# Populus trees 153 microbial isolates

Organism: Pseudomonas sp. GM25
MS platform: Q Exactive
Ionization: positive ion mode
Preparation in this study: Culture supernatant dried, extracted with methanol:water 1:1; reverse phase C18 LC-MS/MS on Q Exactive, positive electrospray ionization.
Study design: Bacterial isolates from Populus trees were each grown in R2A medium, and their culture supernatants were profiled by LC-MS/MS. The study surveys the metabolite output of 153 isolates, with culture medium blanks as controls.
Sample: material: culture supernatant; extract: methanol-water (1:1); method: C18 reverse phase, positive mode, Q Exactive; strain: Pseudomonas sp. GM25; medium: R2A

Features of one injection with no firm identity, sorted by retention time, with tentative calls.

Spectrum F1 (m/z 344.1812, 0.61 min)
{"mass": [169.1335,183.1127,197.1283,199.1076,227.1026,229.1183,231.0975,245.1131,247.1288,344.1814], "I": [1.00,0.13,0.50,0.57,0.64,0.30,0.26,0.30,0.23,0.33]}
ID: Tentatively Pro-Val-Glu, CC(C)C(NC(=O)C1CCCN1)C(=O)NC(CCC(=O)O)C(=O)O or a related isomer (C15H25N3O6, [M+H]+).
Fragment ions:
169.1335 = C9H17N2O+
183.1127 = C9H15N2O2+
197.1283 = C10H17N2O2+
199.1076 = C9H15N2O3+
227.1026 = C10H15N2O4+
229.1183 = C10H17N2O4+
231.0975 = C9H15N2O5+
245.1131 = C10H17N2O5+ loss of C5H9NO
247.1288 = C10H19N2O5+ loss of C5H7NO
344.1814 = precursor

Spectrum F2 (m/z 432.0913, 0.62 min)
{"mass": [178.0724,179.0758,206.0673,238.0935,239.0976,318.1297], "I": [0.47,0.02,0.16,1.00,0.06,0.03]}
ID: Tentative composition C14H19N5O9P+.
Chance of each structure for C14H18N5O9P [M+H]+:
COC(=O)C(C)Nc1nc2c(ncn2C2OC3COP(=O)(O)OC3C2O)c(=O)[nH]1 (in silico) 0.12
other 0.88
Fragment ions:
178.0724 = C7H8N5O+
206.0673 = C8H8N5O2+
238.0935 = C9H12N5O3+

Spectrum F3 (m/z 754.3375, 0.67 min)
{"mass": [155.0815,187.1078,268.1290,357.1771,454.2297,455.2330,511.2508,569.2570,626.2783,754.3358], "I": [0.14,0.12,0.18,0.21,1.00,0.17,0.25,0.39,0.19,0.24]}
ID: Formula candidates: C31H48N9O13+ (100% of fragment height). Small ions: 155.0815 C7H11N2O2+.

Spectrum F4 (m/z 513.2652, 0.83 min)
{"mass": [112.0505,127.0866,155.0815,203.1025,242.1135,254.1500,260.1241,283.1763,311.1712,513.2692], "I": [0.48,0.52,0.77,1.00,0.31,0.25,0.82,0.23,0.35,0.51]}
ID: Tentatively CC(C)C(NC(=O)C1CCCN1C(=O)CN)C(=O)NCC(=O)N1CCCC1C(=O)NC(CO)C(=O)O or a related isomer (C22H36N6O8, [M+H]+).
Chance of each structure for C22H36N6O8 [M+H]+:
CC(C)C(NC(=O)C1CCCN1C(=O)CN)C(=O)NCC(=O)N1CCCC1C(=O)NC(CO)C(=O)O 0.53
other 0.47
Fragment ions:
112.0505 = C4H6N3O+
127.0866 = C6H11N2O+
155.0815 = C7H11N2O2+
203.1025 = C8H15N2O4+
242.1135 = C10H16N3O4+
254.1500 = C12H20N3O3+
260.1241 = C10H18N3O5+
513.2692 = precursor

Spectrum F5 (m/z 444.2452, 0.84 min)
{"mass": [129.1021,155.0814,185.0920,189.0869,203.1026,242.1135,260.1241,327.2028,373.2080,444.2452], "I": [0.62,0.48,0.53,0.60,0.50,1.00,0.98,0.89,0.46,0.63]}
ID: Tentative composition C19H34N5O7+.
Fragment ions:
155.0814 = C7H11N2O2+
185.0920 = C8H13N2O3+
189.0869 = C7H13N2O4+
203.1026 = C8H15N2O4+
242.1135 = C10H16N3O4+
260.1241 = C10H18N3O5+
327.2028 = C15H27N4O4+
373.2080 = C16H29N4O6+ loss of C3H5NO
444.2452 = precursor

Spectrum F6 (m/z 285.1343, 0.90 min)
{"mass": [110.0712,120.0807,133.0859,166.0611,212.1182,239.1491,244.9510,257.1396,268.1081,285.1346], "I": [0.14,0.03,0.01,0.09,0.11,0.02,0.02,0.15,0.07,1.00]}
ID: Tentatively CYCLO(-HIS-PHE), O=C1NC(Cc2cnc[nH]2)C(=O)NC1Cc1ccccc1 or a related isomer (C15H16N4O2, [M+H]+).
Chance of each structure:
CYCLO(-HIS-PHE), O=C1NC(Cc2cnc[nH]2)C(=O)NC1Cc1ccccc1 as [M+H]+ 0.65
Phe-his, NC(Cc1ccccc1)C(=O)NC(Cc1cnc[nH]1)C(=O)O as [M+H-H2O]+ 0.07
other 0.28
Fragment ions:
110.0712 = C5H8N3+
120.0807 = C8H10N+
166.0611 = C7H8N3O2+
212.1182 = C13H14N3+ loss of C2H3NO2
257.1396 = C14H17N4O+ loss of CO
268.1081 = C15H14N3O2+ loss of NH3
285.1346 = precursor

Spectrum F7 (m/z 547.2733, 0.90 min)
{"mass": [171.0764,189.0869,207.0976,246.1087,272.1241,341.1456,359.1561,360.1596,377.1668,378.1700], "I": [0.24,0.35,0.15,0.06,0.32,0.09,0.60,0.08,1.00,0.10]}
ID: C22H39N6O10+; most likely C22H38N6O10 as [M+H]+. No structure assigned.
Fragment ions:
171.0764 = C7H11N2O3+
189.0869 = C7H13N2O4+
207.0976 = C7H15N2O5+
246.1087 = C9H16N3O5+
272.1241 = C11H18N3O5+
359.1561 = C14H23N4O7+
377.1668 = C14H25N4O8+

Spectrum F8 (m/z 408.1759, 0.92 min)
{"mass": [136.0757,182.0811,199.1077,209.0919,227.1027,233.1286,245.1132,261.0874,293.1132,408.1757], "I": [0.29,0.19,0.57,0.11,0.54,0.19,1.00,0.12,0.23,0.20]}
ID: Tentatively Pro-Glu-Tyr, O=C(O)CCC(NC(=O)C1CCCN1)C(=O)NC(Cc1ccc(O)cc1)C(=O)O or a related isomer (C19H25N3O7, [M+H]+).
Chance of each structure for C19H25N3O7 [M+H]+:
Pro-Glu-Tyr, O=C(O)CCC(NC(=O)C1CCCN1)C(=O)NC(Cc1ccc(O)cc1)C(=O)O 0.30
other 0.70
Fragment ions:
136.0757 = C8H10NO+
182.0811 = C9H12NO3+
199.1077 = C9H15N2O3+
209.0919 = C10H13N2O3+
227.1027 = C10H15N2O4+
233.1286 = C13H17N2O2+
245.1132 = C10H17N2O5+
261.0874 = C13H13N2O4+
293.1132 = C14H17N2O5+
408.1757 = precursor

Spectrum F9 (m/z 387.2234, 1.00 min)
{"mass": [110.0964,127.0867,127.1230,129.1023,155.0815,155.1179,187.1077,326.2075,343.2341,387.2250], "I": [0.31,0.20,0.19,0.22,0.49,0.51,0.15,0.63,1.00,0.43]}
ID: C17H31N4O6+; most likely C17H30N4O6 as [M+H]+. No structure assigned.
Fragment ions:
110.0964 = C7H12N+
127.0867 = C6H11N2O+
127.1230 = C7H15N2+
155.0815 = C7H11N2O2+
155.1179 = C8H15N2O+
187.1077 = C8H15N2O3+
326.2075 = C16H28N3O4+ loss of CH3NO2
343.2341 = C16H31N4O4+ loss of CO2
387.2250 = precursor

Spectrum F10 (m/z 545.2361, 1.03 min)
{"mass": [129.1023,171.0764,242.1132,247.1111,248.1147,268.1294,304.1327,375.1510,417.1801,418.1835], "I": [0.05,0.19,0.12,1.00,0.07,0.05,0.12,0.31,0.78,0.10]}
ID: C22H37N6O8S+; most likely C22H36N6O8S as [M+H]+. No structure assigned.
Fragment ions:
171.0764 = C7H11N2O3+
242.1132 = C10H16N3O4+
268.1294 = C12H18N3O4+
375.1510 = C14H23N4O8+
417.1801 = C17H29N4O6S+

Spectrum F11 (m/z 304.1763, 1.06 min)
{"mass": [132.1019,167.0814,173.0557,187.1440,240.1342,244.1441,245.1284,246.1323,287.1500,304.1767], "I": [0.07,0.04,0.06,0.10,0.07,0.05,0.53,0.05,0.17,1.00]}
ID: Tentatively N=C(N)NCCCC1NC(=O)C(Cc2ccccc2)NC1=O or a related isomer (C15H21N5O2, [M+H]+).
Chance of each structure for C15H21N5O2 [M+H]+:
N=C(N)NCCCC1NC(=O)C(Cc2ccccc2)NC1=O 0.61
other 0.39
Fragment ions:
132.1019 = C6H14NO2+
167.0814 = C8H11N2O2+
187.1440 = C9H19N2O2+
244.1441 = C14H18N3O+ loss of CH4N2O
245.1284 = C14H17N2O2+ loss of CH5N3
287.1500 = C15H19N4O2+ loss of NH3
304.1767 = precursor

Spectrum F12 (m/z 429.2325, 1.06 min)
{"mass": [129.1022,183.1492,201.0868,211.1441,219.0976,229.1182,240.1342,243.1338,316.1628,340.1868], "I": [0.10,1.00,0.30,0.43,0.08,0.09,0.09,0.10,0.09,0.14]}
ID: C19H33N4O7+; most likely C19H32N4O7 as [M+H]+. No structure assigned.
Fragment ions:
183.1492 = C10H19N2O+
201.0868 = C8H13N2O4+
211.1441 = C11H19N2O2+
219.0976 = C8H15N2O5+
229.1182 = C10H17N2O4+
240.1342 = C11H18N3O3+
243.1338 = C11H19N2O4+
340.1868 = C16H26N3O5+ loss of C3H7NO2

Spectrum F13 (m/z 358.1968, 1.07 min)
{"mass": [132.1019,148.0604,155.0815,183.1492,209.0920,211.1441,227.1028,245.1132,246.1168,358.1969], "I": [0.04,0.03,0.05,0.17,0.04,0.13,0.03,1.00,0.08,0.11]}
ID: Tentatively Ile-Pro-Glu, CCC(C)C(N)C(=O)N1CCCC1C(=O)NC(CCC(=O)O)C(=O)O or a related isomer (C16H27N3O6, [M+H]+).
Chance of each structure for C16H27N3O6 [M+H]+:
Ile-Pro-Glu, CCC(C)C(N)C(=O)N1CCCC1C(=O)NC(CCC(=O)O)C(=O)O 0.16
Leu-Pro-Glu, CC(C)CC(N)C(=O)N1CCCC1C(=O)NC(CCC(=O)O)C(=O)O 0.10
other 0.74
Fragment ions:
155.0815 = C7H11N2O2+
183.1492 = C10H19N2O+
209.0920 = C10H13N2O3+
211.1441 = C11H19N2O2+
245.1132 = C10H17N2O5+
358.1969 = precursor

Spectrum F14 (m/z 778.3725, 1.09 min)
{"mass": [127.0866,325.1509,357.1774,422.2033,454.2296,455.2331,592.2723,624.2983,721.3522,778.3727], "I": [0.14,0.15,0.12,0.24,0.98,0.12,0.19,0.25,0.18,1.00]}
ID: C34H52N9O12+; most likely C34H51N9O12 as [M+H]+. No structure assigned.
Chance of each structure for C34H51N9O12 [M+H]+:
CC(NC(=O)C1CCCN1C(=O)CNC(=O)C1CC(O)CN1C(=O)C1CCCN1C(=O)CNC(=O)C1CC(O)CN1C(=O)C1CCCN1C(=O)CN)C(=O)O (in silico) 0.12
other 0.88
Fragment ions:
127.0866 = C6H11N2O+
592.2723 = C26H38N7O9+
624.2983 = C27H42N7O10+
721.3522 = C32H49N8O11+ loss of C2H3NO
778.3727 = precursor

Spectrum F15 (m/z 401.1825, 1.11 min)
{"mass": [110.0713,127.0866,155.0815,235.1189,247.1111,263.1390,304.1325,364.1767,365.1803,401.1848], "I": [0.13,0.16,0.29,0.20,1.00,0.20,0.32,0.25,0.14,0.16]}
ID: Formula candidates: C20H25N4O5+ (68% of fragment height). Small ions: 155.0815 C7H11N2O2+, 127.0866 C6H11N2O+, 110.0713 C5H8N3+.

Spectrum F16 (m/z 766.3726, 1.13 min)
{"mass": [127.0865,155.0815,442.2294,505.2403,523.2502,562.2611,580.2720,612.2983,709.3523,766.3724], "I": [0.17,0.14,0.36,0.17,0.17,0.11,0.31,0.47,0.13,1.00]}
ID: Tentative composition C33H52N9O12+.
Fragment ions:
127.0865 = C6H11N2O+
155.0815 = C7H11N2O2+
580.2720 = C25H38N7O9+
612.2983 = C26H42N7O10+
709.3523 = C31H49N8O11+ loss of C2H3NO
766.3724 = precursor

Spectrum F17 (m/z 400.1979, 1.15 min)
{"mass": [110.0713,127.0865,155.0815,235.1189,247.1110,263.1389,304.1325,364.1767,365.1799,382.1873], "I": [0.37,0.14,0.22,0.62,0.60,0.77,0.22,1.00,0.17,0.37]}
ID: Tentatively NC(Cc1cnc[nH]1)C(=O)N1CCCC1C(=O)NC(Cc1ccccc1)C(=O)O or a related isomer (C20H25N5O4, [M+H]+). Class: Polypeptides.
Chance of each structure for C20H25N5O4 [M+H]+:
NC(Cc1cnc[nH]1)C(=O)N1CCCC1C(=O)NC(Cc1ccccc1)C(=O)O 0.61
other 0.39
Fragment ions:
110.0713 = C5H8N3+
127.0865 = C6H11N2O+
155.0815 = C7H11N2O2+
235.1189 = C11H15N4O2+
263.1389 = C14H19N2O3+
304.1325 = C18H16N4O+•
364.1767 = C20H22N5O2+ loss of 2 H2O
382.1873 = C20H24N5O3+ loss of H2O

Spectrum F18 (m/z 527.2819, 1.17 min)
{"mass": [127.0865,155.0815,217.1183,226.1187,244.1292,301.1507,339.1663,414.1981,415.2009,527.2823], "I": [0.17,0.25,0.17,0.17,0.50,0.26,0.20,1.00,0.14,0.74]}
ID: Formula candidates: C23H39N6O8+ (95% of fragment height). Small ions: 155.0815 C7H11N2O2+, 127.0865 C6H11N2O+.

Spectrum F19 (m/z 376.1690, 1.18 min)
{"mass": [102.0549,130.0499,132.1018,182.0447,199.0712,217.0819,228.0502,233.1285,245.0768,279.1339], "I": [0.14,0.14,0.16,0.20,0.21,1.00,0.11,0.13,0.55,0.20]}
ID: Formula candidates: C13H27N3NaO8+ (73% of fragment height). Small ions: 132.1018 C6H14NO2+, 130.0499 C5H8NO3+, 102.0549 C4H8NO2+.

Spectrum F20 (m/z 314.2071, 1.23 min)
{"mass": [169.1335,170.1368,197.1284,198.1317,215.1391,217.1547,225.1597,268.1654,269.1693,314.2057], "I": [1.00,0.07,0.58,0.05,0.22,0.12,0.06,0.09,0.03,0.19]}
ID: Tentatively Pro-Val-Val, CC(C)C(NC(=O)C(NC(=O)C1CCCN1)C(C)C)C(=O)O or a related isomer (C15H27N3O4, [M+H]+).
Chance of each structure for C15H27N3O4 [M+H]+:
Pro-Val-Val, CC(C)C(NC(=O)C(NC(=O)C1CCCN1)C(C)C)C(=O)O 0.52
Val-Pro-Val, CC(C)C(N)C(=O)N1CCCC1C(=O)NC(C(=O)O)C(C)C 0.05
other 0.43
Fragment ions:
169.1335 = C9H17N2O+
197.1284 = C10H17N2O2+
215.1391 = C10H19N2O3+ loss of C5H9NO
217.1547 = C10H21N2O3+ loss of C5H7NO
225.1597 = C12H21N2O2+ loss of C3H7NO2
268.1654 = C13H22N3O3+ loss of C2H6O
314.2057 = precursor

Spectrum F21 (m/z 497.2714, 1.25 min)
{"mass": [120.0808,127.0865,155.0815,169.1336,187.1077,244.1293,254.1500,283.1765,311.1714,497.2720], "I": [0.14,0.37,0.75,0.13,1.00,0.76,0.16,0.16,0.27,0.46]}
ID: [M+H]+ of C22H36N6O7; probably CC(NC(=O)C1CCCN1C(=O)CNC(=O)C(NC(=O)C1CCCN1C(=O)CN)C(C)C)C(=O)O or a near isomer.
Chance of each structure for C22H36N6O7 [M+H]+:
CC(NC(=O)C1CCCN1C(=O)CNC(=O)C(NC(=O)C1CCCN1C(=O)CN)C(C)C)C(=O)O 0.74
other 0.26
Fragment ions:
120.0808 = C8H10N+
127.0865 = C6H11N2O+
155.0815 = C7H11N2O2+
169.1336 = C9H17N2O+
187.1077 = C8H15N2O3+
244.1293 = C10H18N3O4+
254.1500 = C12H20N3O3+
311.1714 = C14H23N4O4+
497.2720 = precursor

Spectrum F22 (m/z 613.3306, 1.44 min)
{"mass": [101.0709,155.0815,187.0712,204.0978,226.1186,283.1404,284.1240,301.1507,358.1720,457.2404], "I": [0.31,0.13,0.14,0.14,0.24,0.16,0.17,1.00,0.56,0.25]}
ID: C26H45N8O9+; most likely C26H44N8O9 as [M+H]+. No structure assigned.
Fragment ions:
101.0709 = C4H9N2O+
155.0815 = C7H11N2O2+
187.0712 = C7H11N2O4+
204.0978 = C7H14N3O4+
226.1186 = C10H16N3O3+
283.1404 = C12H19N4O4+
284.1240 = C12H18N3O5+
358.1720 = C14H24N5O6+
457.2404 = C19H33N6O7+

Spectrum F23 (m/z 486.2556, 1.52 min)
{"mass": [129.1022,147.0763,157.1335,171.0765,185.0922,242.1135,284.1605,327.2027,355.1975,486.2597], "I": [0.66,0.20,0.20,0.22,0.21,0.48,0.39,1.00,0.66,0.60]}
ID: Formula candidates: C21H36N5O8+ (92% of fragment height). The first would be C21H35N5O8 as [M+H]+. If C21H36N5O8+: main product ions: 355.1975 C16H27N4O5+, 284.1605 C13H22N3O4+, 242.1135 C10H16N3O4+, 185.0922 C8H13N2O3+, 171.0765 C7H11N2O3+, 157.1335 C8H17N2O+, 147.0763 C5H11N2O3+.

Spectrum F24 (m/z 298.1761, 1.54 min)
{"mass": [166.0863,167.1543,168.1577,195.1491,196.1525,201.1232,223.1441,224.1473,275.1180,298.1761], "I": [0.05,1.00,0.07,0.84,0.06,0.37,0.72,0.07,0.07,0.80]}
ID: Tentative composition C14H24N3O4+.
Fragment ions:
166.0863 = C9H12NO2+
167.1543 = C10H19N2+
195.1491 = C11H19N2O+
201.1232 = C9H17N2O3+ loss of C5H7NO
223.1441 = C12H19N2O2+ loss of C2H5NO2
298.1761 = precursor

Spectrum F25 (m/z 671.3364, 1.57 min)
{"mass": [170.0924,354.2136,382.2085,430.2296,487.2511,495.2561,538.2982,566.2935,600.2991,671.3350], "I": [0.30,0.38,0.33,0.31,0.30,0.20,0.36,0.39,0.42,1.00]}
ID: Small ions: 170.0924 C7H12N3O2+.

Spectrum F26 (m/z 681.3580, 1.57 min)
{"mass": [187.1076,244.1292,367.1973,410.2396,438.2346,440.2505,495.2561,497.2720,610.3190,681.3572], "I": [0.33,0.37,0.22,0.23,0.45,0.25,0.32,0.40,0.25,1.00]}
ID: C30H49N8O10+; most likely C30H48N8O10 as [M+H]+. No structure assigned.
Chance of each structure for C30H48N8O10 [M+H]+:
CC(N)C(=O)N1CC(O)CC1C(=O)NCC(=O)N1CCCC1C(=O)NC(C(=O)NCC(=O)N1CCCC1C(=O)NC(C)C(=O)O)C(C)C (in silico) 0.13
other 0.87
Fragment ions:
187.1076 = C8H15N2O3+
244.1292 = C10H18N3O4+
495.2561 = C22H35N6O7+
497.2720 = C22H37N6O7+
610.3190 = C27H44N7O9+ loss of C3H5NO
681.3572 = precursor

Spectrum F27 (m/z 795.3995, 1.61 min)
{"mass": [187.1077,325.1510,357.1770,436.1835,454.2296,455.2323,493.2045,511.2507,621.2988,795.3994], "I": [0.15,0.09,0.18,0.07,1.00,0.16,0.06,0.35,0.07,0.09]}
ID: Not annotated.

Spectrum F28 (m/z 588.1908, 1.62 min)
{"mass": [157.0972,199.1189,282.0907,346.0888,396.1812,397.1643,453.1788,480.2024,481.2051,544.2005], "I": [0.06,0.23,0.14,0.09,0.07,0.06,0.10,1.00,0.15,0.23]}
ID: Precursor loses CO2 to 544.2005. Small ions: 157.0972 C7H13N2O2+.

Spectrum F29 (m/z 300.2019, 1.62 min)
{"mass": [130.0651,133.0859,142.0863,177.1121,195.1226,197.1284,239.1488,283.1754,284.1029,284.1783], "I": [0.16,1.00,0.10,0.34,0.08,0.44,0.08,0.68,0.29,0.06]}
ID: [M+NH4]+ of C12H26O7; probably Hexaethylene glycol, OCCOCCOCCOCCOCCOCCO or a near isomer.
Chance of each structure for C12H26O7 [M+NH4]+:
Hexaethylene glycol, OCCOCCOCCOCCOCCOCCO 0.47
other 0.53
Fragment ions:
133.0859 = C6H13O3+
195.1226 = C8H19O5+
239.1488 = C10H23O6+ loss of C2H7NO
283.1754 = C12H27O7+ loss of NH3

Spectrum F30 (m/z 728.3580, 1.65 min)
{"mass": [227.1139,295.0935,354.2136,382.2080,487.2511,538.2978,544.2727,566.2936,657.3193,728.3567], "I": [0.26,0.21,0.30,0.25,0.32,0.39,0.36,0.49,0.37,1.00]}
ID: Not annotated.

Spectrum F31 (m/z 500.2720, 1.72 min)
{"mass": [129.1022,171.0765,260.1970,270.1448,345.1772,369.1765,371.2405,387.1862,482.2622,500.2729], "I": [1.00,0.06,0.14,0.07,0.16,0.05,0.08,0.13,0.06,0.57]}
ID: Tentative composition C22H38N5O8+.
Fragment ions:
171.0765 = C7H11N2O3+
260.1970 = C12H26N3O3+
270.1448 = C12H20N3O4+
345.1772 = C14H25N4O6+
369.1765 = C16H25N4O6+
482.2622 = C22H36N5O7+ loss of H2O
500.2729 = precursor

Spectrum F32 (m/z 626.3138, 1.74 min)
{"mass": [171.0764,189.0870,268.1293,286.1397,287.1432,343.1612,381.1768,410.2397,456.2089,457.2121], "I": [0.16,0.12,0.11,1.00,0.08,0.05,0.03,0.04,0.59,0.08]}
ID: Tentative composition C27H44N7O10+.
Fragment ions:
171.0764 = C7H11N2O3+
189.0870 = C7H13N2O4+
268.1293 = C12H18N3O4+
286.1397 = C12H20N3O5+
456.2089 = C19H30N5O8+

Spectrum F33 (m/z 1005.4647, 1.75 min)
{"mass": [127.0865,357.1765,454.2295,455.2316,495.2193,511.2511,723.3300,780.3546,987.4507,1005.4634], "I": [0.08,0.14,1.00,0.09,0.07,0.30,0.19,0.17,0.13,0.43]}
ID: Small ions: 127.0865 C6H11N2O+.

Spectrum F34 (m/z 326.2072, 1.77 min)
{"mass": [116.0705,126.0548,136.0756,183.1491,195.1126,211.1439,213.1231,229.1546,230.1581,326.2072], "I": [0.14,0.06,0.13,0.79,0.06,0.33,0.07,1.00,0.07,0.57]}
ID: Tentatively Pro-Pro-Ile, CCC(C)C(NC(=O)C1CCCN1C(=O)C1CCCN1)C(=O)O or a related isomer (C16H27N3O4, [M+H]+).
Chance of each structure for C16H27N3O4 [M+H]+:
Pro-Ile-Pro, CCC(C)C(NC(=O)C1CCCN1)C(=O)N1CCCC1C(=O)O 0.20
Pro-Pro-Ile, CCC(C)C(NC(=O)C1CCCN1C(=O)C1CCCN1)C(=O)O 0.11
Pro-Leu-Pro, CC(C)CC(NC(=O)C1CCCN1)C(=O)N1CCCC1C(=O)O 0.08
Pro-Pro-Leu, CC(C)CC(NC(=O)C1CCCN1C(=O)C1CCCN1)C(=O)O 0.05
other 0.56
Fragment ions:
116.0705 = C5H10NO2+
126.0548 = C6H8NO2+
136.0756 = C8H10NO+
183.1491 = C10H19N2O+
195.1126 = C10H15N2O2+
211.1439 = C11H19N2O2+
213.1231 = C10H17N2O3+
229.1546 = C11H21N2O3+ loss of C5H7NO
326.2072 = precursor
